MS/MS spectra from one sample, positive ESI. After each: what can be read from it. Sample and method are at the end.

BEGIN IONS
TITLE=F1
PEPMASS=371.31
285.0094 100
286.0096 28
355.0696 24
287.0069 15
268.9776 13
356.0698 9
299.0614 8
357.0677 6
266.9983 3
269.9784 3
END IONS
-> Reads as siloxane background ion. Estimated probability 0.95. Retention 104 s.

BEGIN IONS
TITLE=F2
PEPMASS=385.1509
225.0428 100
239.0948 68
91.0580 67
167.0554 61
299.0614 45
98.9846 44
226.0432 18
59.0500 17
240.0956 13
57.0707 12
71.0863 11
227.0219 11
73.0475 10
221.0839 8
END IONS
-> Reads as siloxane background ion. Estimated probability 0.95. Retention 111 s.

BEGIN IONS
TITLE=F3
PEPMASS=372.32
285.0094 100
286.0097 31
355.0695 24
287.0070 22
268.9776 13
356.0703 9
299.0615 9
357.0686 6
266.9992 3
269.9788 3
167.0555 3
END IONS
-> Reads as siloxane background ion. Estimated probability 0.95. Retention 110 s.

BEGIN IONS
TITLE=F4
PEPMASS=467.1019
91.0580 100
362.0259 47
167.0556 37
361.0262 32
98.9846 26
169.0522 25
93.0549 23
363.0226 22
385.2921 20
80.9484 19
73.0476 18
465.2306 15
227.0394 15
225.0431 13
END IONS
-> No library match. No confident formula. By mass alone: 93.0549 C3H9O3+. Retention 106 s.

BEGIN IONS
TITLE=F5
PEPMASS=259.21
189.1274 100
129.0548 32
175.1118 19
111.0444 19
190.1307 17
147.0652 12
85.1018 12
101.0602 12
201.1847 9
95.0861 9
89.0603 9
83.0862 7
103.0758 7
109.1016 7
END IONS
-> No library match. No confident formula. By mass alone: 85.1018 C6H13+, 83.0862 C6H11+. Retention 107 s.

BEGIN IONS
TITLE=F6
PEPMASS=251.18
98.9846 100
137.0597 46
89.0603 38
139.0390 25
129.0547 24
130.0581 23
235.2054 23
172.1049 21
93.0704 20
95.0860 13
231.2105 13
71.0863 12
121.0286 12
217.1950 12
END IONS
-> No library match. No confident formula. By mass alone: 95.0860 C7H11+, 93.0704 C7H9+, 89.0603 C4H9O2+, 71.0863 C5H11+. Commonly read as 89.0603 (polyethylene glycol unit), though other structures fit. Retention 111 s.

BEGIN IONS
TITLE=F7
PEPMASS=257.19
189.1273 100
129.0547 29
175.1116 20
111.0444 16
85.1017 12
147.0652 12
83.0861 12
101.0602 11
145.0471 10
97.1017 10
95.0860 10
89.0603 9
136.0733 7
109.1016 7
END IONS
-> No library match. No confident formula. By mass alone: 109.1016 C8H13+, 97.1017 C7H13+, 95.0860 C7H11+, 85.1017 C6H13+, 83.0861 C6H11+. Retention 106 s.

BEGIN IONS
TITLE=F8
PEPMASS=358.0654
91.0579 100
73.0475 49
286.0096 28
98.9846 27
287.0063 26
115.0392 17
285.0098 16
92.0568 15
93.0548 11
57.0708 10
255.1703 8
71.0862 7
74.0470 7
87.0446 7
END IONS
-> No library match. No confident formula. By mass alone: 115.0392 C5H7O3+, 93.0548 C3H9O3+, 87.0446 C4H7O2+, 71.0862 C5H11+. Retention 107 s.

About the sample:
Organism or sample type: Theonella swinhoei
MS platform: Q Exactive
Study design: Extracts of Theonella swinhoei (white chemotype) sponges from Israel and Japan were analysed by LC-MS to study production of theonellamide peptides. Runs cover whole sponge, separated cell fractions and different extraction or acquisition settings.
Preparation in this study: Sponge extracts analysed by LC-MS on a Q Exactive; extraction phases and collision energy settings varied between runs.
Title: Theonella swinhoei (white chemotype)
